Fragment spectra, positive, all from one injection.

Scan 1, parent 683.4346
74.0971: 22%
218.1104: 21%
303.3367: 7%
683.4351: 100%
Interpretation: The ion is C35H64NaO11+. Another ion of the same compound would help confirm this. RT = 10.3 min

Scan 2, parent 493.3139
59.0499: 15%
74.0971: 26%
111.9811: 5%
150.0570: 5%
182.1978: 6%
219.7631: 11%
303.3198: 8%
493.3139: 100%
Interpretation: Tentative composition C26H46NaO7+. Another ion of the same compound would help confirm this. RT = 10.3 min

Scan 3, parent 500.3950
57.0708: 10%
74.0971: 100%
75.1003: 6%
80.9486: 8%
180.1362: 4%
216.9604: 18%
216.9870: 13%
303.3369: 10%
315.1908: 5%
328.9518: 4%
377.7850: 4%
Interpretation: Small ions: 74.0971 C4H12N+. Tentative formulas, best first: C28H54NO6+ (score 0.11, explains 27%). RT = 10.3 min

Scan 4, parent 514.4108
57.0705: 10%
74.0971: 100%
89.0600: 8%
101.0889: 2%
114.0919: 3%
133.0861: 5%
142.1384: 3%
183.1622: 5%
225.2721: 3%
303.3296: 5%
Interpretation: Tentative formulas, best first: C29H56NO6+ (score 0.87, explains 75%). Under C29H56NO6+: fragment formulas: 74.0971 C4H12N+, 57.0705 C4H9+. RT = 10.4 min

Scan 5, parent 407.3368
57.0706: 6% "C4H9+"
59.9814: 3%
69.0705: 4% "C5H9+"
71.0862: 6% "C5H11+"
74.0972: 18%
81.0706: 4%
89.0603: 100%
95.0863: 4%
133.0861: 45%
139.1116: 7% "C9H15O+"
236.9904: 20%
239.1483: 8%
303.3276: 9%
375.0959: 4%
Interpretation: [M+H]+ of C22H46O6; probably Laureth-5, CCCCCCCCCCCCOCCOCCOCCOCCOCCO or a near isomer. Estimated probability 0.71. RT = 10.4 min.
Possible structures for C22H46O6 [M+H]+ (probability): Laureth-5, CCCCCCCCCCCCOCCOCCOCCOCCOCCO: 0.71; something else: 0.29

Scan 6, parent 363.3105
57.0707: 10% "C4H9+"
71.0861: 8% "C5H11+"
83.0862: 3%
85.1019: 3%
89.0603: 100%
95.0861: 3%
107.0704: 7% "C4H11O3+"
133.0862: 31%
151.0966: 5% "C6H15O4+"
177.1120: 4%
195.1229: 16% "C8H19O5+ loss of C12H24"
217.9968: 3%
218.0216: 4%
261.1856: 21%
Interpretation: [M+H]+ of C20H42O5; a weak lead is 3,6,9,12-Tetraoxatetracosan-1-ol, CCCCCCCCCCCCOCCOCCOCCOCCO or something close to it. Estimated probability 0.62. RT = 10.4 min.
Possible structures for C20H42O5 [M+H]+ (probability): 3,6,9,12-Tetraoxatetracosan-1-ol, CCCCCCCCCCCCOCCOCCOCCOCCO: 0.62; 2-[2-[2-[2-(3-methylundecoxy)ethoxy]ethoxy]ethoxy]ethanol, CCCCCCCCC(C)CCOCCOCCOCCOCCO: 0.04; something else: 0.34

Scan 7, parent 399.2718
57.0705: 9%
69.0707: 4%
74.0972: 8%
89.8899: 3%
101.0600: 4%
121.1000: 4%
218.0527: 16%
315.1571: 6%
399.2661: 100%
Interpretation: Small ions: 101.0600 C5H9O2+, 74.0972 C4H12N+, 57.0705 C4H9+. RT = 10.5 min

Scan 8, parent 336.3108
57.0706: 43% "C4H9+"
69.0707: 9% "C5H9+"
71.0862: 32% "C5H11+"
85.1015: 21% "C6H13+"
89.0602: 100%
95.0860: 11% "C7H11+"
97.1012: 10% "C7H13+"
107.0706: 7% "C4H11O3+"
109.1014: 8% "C8H13+"
133.0860: 21%
151.0966: 38% "C6H15O4+ loss of C12H27N"
219.1385: 8%
220.1421: 14%
303.3416: 9%
Interpretation: [M+NH4]+ of C18H38O4; probably Triethylene Glycol Monododecyl Ether, CCCCCCCCCCCCOCCOCCOCCO or a near isomer. Likely class: Organooxygen compounds. Estimated probability 0.76. RT = 10.5 min.
Possible structures for C18H38O4 [M+NH4]+ (probability): Triethylene Glycol Monododecyl Ether, CCCCCCCCCCCCOCCOCCOCCO: 0.76; 2-[2-[2-(10-methylundecoxy)ethoxy]ethoxy]ethanol, CC(C)CCCCCCCCCOCCOCCOCCO: 0.03; something else: 0.21

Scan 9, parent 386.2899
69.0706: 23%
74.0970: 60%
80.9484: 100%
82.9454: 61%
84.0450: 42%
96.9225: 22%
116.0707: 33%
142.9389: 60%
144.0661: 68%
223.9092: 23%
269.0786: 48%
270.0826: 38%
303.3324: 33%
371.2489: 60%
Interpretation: Small ions: 144.0661 C6H10NO3+, 116.0707 C5H10NO2+, 84.0450 C4H6NO+, 74.0970 C4H12N+. RT = 10.6 min

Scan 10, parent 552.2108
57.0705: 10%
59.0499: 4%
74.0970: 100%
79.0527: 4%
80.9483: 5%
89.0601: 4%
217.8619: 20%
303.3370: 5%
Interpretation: Small ions: 74.0970 C4H12N+, 57.0705 C4H9+. Tentative formulas, best first: C25H35N3O9P+ (score 0.21, explains 55%). RT = 10.6 min

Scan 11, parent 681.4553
74.0971: 96%
132.0554: 83%
134.0521: 42%
142.1592: 12%
169.0472: 35% "C6H10NaO4+"
183.1619: 12%
205.1449: 13% "C10H21O4+"
241.1208: 12%
243.1190: 14%
279.1568: 20% "C14H24NaO4+"
297.1685: 14% "C14H26NaO5+"
425.2149: 47% "C20H34NaO8+"
553.3367: 51% "C28H50NaO9+ loss of C8H16O"
681.4559: 100% "C36H66NaO10+ (precursor)"
Interpretation: Ion C36H66NaO10+, likely [M+Na]+ of C36H66O10; structure open. Another ion of the same compound would help confirm this. Estimated probability 0.89. RT = 10.8 min

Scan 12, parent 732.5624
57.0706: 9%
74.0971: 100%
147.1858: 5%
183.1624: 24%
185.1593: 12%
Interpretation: Tentative formulas, best first: C40H78NO10+ (score 0.58, explains 57%). Top candidate: [M+H]+ of C40H77NO10. Under C40H78NO10+: main product ions: 74.0971 C4H12N+, 57.0706 C4H9+. RT = 10.8 min

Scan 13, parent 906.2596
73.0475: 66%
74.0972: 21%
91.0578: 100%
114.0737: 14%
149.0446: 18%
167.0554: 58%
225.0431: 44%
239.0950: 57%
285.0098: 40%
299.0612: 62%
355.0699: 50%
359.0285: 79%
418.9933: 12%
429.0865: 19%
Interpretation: Reads as siloxane background ion. Estimated probability 0.95. RT = 10.9 min

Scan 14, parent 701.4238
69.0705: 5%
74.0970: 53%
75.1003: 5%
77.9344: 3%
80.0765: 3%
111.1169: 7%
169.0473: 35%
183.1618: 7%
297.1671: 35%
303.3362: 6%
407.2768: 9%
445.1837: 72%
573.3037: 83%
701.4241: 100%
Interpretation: Small ions: 111.1169 C8H15+, 74.0970 C4H12N+, 69.0705 C5H9+. RT = 10.9 min

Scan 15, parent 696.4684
55.0549: 4%
57.0706: 4% "C4H9+"
69.0706: 46% "C5H9+"
74.0970: 17%
101.0600: 6% "C5H9O2+"
111.0447: 7% "C6H7O2+"
111.1172: 100% "C8H15+"
129.0547: 13% "C6H9O3+"
129.1274: 7% "C8H17O+"
147.0653: 11% "C6H11O4+"
148.0288: 3%
149.0235: 11% "C8H5O3+"
257.1759: 3%
277.1430: 9%
Interpretation: Tentative composition C38H66NO10+. Estimated probability 0.51. RT = 10.9 min

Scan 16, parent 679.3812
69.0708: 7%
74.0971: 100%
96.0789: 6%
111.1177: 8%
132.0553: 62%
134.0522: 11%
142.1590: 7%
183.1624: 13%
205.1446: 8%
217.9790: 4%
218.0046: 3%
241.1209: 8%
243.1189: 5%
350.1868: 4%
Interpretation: Small ions: 111.1177 C8H15+, 74.0971 C4H12N+. RT = 11.0 min

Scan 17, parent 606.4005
57.0705: 11% "C4H9+"
74.0970: 100% "C4H12N+"
83.0065: 3%
142.1588: 4%
219.0235: 14%
Interpretation: Tentative composition C34H56NO8+. Estimated probability 0.51. RT = 11.0 min

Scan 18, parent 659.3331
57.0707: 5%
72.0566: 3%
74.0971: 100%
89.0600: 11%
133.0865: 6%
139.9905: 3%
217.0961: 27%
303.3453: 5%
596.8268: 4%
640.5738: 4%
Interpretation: Small ions: 133.0865 C6H13O3+, 89.0600 C4H9O2+, 74.0971 C4H12N+. RT = 11.0 min

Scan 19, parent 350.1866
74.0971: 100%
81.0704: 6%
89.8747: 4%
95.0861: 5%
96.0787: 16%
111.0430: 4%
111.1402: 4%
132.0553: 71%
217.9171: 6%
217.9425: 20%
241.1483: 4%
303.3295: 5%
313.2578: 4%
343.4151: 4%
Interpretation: Small ions: 81.0704 C6H9+, 74.0971 C4H12N+. RT = 11.1 min

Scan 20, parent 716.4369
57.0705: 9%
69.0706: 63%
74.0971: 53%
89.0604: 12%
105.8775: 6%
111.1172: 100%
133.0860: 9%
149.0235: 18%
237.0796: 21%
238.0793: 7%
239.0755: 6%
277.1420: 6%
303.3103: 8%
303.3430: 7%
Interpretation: Small ions: 149.0235 C8H5O3+, 133.0860 C6H13O3+, 111.1172 C8H15+, 89.0604 C4H9O2+, 74.0971 C4H12N+, 69.0706 C5H9+, 57.0705 C4H9+. RT = 11.1 min

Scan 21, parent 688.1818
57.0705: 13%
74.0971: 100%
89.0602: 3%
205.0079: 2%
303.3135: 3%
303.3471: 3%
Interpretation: Small ions: 74.0971 C4H12N+, 57.0705 C4H9+. RT = 11.1 min

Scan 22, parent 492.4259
57.0706: 9% "C4H9+"
74.0970: 100% "C4H12N+"
87.0064: 4%
88.0840: 4%
210.1844: 17%
211.1877: 12%
238.7407: 6%
266.9438: 5%
Interpretation: Tentative composition C27H58NO6+. Another ion of the same compound would help confirm this. Estimated probability 0.61. RT = 11.1 min

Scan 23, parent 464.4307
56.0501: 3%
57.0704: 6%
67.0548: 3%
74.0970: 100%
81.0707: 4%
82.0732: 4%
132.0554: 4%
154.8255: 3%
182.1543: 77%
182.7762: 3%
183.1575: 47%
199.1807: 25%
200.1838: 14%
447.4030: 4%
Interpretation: Small ions: 74.0970 C4H12N+, 57.0704 C4H9+. RT = 11.2 min

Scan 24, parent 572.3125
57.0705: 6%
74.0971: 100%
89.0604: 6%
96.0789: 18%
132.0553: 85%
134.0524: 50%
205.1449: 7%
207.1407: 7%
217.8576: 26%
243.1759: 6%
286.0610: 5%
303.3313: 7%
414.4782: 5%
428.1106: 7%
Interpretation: Small ions: 89.0604 C4H9O2+, 74.0971 C4H12N+, 57.0705 C4H9+. RT = 11.2 min

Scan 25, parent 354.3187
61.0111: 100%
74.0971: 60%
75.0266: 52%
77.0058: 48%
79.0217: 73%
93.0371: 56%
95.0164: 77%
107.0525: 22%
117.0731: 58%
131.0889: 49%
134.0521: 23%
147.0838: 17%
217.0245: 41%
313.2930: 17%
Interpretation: Small ions: 74.0971 C4H12N+. RT = 11.2 min

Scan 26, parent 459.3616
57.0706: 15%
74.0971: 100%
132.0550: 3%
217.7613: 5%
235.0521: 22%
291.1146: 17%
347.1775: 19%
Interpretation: Small ions: 74.0971 C4H12N+. Tentative formulas, best first: C25H51N2O3S+ (score 0.08, explains 31%). RT = 11.4 min

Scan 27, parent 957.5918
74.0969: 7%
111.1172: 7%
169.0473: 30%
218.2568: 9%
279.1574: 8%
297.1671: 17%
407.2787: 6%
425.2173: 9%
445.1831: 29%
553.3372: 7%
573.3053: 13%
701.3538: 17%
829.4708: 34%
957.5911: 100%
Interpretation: Small ions: 111.1172 C8H15+, 74.0969 C4H12N+. RT = 11.5 min

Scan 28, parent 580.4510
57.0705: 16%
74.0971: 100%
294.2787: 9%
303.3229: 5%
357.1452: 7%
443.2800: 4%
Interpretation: Small ions: 74.0971 C4H12N+, 57.0705 C4H9+. Tentative formulas, best first: C41H58NO+ (score 0.46, explains 59%). RT = 11.5 min

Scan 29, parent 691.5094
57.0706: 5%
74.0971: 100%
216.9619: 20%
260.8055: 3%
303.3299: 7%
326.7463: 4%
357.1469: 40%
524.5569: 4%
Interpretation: Small ions: 74.0971 C4H12N+. Tentative formulas, best first: C36H71N2O10+ (score 0.15, explains 66%). RT = 11.5 min

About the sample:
Source given for the study: environmental samples
Instrument: Q Exactive HF
Preparation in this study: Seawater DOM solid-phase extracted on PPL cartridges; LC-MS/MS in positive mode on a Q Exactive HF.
Setting: incubation experiment E1
Extract: PPL solid-phase extraction
Method: LC-MS/MS positive mode, Q Exactive HF
Material: seawater dissolved organic matter
Dataset: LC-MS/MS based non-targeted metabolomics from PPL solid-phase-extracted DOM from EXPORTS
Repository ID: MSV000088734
